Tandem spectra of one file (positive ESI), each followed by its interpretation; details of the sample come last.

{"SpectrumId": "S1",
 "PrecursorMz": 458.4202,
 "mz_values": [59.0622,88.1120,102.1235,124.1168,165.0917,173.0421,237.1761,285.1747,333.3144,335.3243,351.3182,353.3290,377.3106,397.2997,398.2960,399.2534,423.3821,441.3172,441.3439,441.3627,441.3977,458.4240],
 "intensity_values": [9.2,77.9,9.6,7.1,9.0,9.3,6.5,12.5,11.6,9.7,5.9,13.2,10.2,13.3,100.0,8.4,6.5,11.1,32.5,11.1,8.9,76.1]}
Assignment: Low-mass fragments fit 88.1120 C5H14N+. Formula: undetermined. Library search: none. Retention time: 3.9 min.

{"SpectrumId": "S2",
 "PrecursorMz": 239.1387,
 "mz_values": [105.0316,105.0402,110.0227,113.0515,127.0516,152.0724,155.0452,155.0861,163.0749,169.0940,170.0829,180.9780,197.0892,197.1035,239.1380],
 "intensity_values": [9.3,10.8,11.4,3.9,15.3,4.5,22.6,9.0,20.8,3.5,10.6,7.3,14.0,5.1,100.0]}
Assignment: Ion formula probably C12H19N2O3+. This ion alone may not settle the call. Retention time: 4.0 min.

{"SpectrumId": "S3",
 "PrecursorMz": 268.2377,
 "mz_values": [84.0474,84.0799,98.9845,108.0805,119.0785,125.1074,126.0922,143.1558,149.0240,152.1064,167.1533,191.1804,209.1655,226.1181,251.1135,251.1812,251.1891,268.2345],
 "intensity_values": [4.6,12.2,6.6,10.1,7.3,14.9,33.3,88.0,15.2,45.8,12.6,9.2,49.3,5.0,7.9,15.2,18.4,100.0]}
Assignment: Losses from the precursor: C3H9N to 209.1655. Low-mass fragments fit 126.0922 C7H12NO+, 125.1074 C7H13N2+, 108.0805 C7H10N+, 84.0799 C5H10N+. Formula: undetermined. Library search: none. Retention time: 4.0 min.

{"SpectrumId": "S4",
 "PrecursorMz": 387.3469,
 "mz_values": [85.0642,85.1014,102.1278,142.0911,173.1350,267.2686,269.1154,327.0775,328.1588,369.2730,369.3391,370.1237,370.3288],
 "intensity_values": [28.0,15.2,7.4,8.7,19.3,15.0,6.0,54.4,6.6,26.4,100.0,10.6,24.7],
 "annotation": ["C5H9O+","C6H13+","","","","C18H35O+ loss of C5H12O3","","","","","C23H45O3+ loss of H2O","",""]}
Assignment: Likely formula C23H46O4 ([M+H]+, ion C23H47O4+). This scan alone may not settle the call. Confidence 0.86. Retention time: 4.0 min.

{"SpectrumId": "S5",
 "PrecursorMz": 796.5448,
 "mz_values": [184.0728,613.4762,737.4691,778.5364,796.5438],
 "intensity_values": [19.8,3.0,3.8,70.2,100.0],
 "annotation": ["C5H15NO4P+","C39H66O3P+ loss of C5H13NO6","","C44H77NO8P+ loss of H2O","precursor"]}
Assignment: Likely formula C44H78NO9P ([M+H]+, ion C44H79NO9P+). Confidence 0.76. Retention time: 4.0 min.

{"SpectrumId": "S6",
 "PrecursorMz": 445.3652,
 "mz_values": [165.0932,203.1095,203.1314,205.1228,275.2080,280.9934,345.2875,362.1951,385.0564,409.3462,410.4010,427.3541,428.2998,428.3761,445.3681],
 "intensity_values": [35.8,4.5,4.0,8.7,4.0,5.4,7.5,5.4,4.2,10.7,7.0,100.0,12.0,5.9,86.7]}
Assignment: Ion formula probably C29H49O3+. This scan alone may not settle the call. Retention time: 4.0 min.

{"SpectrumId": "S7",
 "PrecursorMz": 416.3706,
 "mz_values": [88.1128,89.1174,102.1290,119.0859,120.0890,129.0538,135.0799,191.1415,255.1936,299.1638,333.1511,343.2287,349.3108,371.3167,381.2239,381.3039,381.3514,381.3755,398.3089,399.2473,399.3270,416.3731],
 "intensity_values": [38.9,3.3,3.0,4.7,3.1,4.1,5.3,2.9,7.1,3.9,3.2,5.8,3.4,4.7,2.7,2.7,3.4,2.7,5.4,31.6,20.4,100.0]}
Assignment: Ion formula probably C24H50NO4+. This scan alone may not settle the call. Retention time: 4.2 min.

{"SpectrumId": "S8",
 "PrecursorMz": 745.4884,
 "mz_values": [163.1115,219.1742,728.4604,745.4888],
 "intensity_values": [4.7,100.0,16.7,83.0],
 "annotation": ["C11H15O+","C15H23O+","C44H62N3O6+ loss of NH3","precursor"]}
Assignment: Tentatively CC(C)(C)c1cc(Cn2c(=O)n(Cc3cc(C(C)(C)C)c(O)c(C(C)(C)C)c3)c(=O)n(Cc3cc(C(C)(C)C)c(O)c(C(C)(C)C)c3)c2=O)ccc1O (C44H61N3O6, [M+NH4]+). Likely class: Benzene and substituted derivatives. Confidence 0.67. Retention time: 4.2 min.
Chance of each structure for C44H61N3O6 [M+NH4]+: 67% CC(C)(C)c1cc(Cn2c(=O)n(Cc3cc(C(C)(C)C)c(O)c(C(C)(C)C)c3)c(=O)n(Cc3cc(C(C)(C)C)c(O)c(C(C)(C)C)c3)c2=O)ccc1O; 33% something else

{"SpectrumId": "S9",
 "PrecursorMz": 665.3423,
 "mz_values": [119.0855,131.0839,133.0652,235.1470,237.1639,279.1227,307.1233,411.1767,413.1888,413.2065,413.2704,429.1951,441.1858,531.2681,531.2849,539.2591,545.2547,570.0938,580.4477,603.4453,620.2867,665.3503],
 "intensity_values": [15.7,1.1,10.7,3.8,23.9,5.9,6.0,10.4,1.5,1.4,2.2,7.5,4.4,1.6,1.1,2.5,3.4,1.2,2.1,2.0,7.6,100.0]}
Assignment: Losses from the precursor: C2H7N to 620.2867. Low-mass fragments fit 119.0855 C9H11+. Formula: undetermined. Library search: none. Retention time: 4.2 min.

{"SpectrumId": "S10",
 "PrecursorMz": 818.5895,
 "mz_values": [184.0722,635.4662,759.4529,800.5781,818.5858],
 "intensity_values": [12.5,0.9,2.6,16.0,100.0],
 "annotation": ["C9H12O4+•","C34H68O8P+ loss of C10H17NO2","","C44H83NO9P+ loss of H2O","precursor"]}
Assignment: Likely formula C44H84NO10P ([M+H]+, ion C44H85NO10P+). Likely class: Glycerophospholipids. This scan alone may not settle the call. Confidence 0.74. Retention time: 4.3 min.

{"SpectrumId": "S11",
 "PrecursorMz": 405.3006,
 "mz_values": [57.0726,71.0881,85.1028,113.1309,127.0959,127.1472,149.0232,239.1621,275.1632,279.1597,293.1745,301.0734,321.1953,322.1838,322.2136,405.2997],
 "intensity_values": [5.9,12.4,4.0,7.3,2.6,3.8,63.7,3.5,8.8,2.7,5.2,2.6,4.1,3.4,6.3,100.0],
 "annotation": ["","","","","","","C8H5O3+","","C17H23O3+ loss of C8H18O","C16H23O4+ loss of C9H18","C17H25O4+ loss of C8H16","","","","","precursor"]}
Assignment: Likely formula C25H40O4 ([M+H]+, ion C25H41O4+). Likely class: Benzene and substituted derivatives. This scan alone may not settle the call. Confidence 0.90. Retention time: 4.3 min.
Chance of each structure for C25H40O4 [M+H]+: 12% CC(C)CCCCCCOC(=O)c1ccccc1C(=O)OCCCCCC(C)C; 5% 2-O-nonyl 1-O-octyl benzene-1,2-dicarboxylate, CCCCCCCCCOC(=O)c1ccccc1C(=O)OCCCCCCCC; 4% 2-O-nonan-2-yl 1-O-octyl benzene-1,2-dicarboxylate, CCCCCCCCOC(=O)c1ccccc1C(=O)OC(C)CCCCCCC; 4% 2-O-(6-methylheptyl) 1-O-nonyl benzene-1,2-dicarboxylate, CCCCCCCCCOC(=O)c1ccccc1C(=O)OCCCCCC(C)C; 75% something else

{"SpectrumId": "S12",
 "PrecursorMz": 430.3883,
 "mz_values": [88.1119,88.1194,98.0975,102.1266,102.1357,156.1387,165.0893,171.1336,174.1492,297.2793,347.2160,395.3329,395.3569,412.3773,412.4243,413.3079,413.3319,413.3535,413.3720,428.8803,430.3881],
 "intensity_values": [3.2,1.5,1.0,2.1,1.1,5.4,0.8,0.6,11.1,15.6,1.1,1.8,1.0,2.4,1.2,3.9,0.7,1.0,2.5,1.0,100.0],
 "annotation": ["C5H14N+","","C6H12N+","","","C9H18NO+","","","C9H20NO2+","C19H37O2+ loss of C6H15NO2","","","","C25H50NO3+ loss of H2O","","","","","","","precursor"]}
Assignment: Ion formula probably C25H52NO4+. This scan alone may not settle the call. Confidence 0.84. Retention time: 4.3 min.

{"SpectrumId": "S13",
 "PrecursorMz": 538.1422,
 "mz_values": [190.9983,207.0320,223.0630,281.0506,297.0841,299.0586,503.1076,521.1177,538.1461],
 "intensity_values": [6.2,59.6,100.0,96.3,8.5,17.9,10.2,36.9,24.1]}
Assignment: Losses from the precursor: NH3 to 521.1177, H2O + NH3 to 503.1076. Formula: undetermined. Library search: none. Retention time: 4.3 min.

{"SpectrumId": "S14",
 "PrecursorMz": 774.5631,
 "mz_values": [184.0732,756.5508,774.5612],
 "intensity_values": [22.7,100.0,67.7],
 "annotation": ["C5H15NO4P+","C42H79NO8P+ loss of H2O","precursor"]}
Assignment: Probably PC 34:2;O, C42H80NO9P, as [M+H]+. Confidence 0.75. Retention time: 4.3 min.

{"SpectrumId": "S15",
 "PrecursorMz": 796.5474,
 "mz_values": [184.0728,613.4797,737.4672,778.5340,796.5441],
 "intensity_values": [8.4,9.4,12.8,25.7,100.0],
 "annotation": ["","","","C42H78NNaO8P+ loss of H2O","precursor"]}
Assignment: Tentatively the lipid PC 34:2;O (C42H80NO9P, [M+Na]+). This ion alone may not settle the call. Confidence 0.70. Retention time: 4.3 min.

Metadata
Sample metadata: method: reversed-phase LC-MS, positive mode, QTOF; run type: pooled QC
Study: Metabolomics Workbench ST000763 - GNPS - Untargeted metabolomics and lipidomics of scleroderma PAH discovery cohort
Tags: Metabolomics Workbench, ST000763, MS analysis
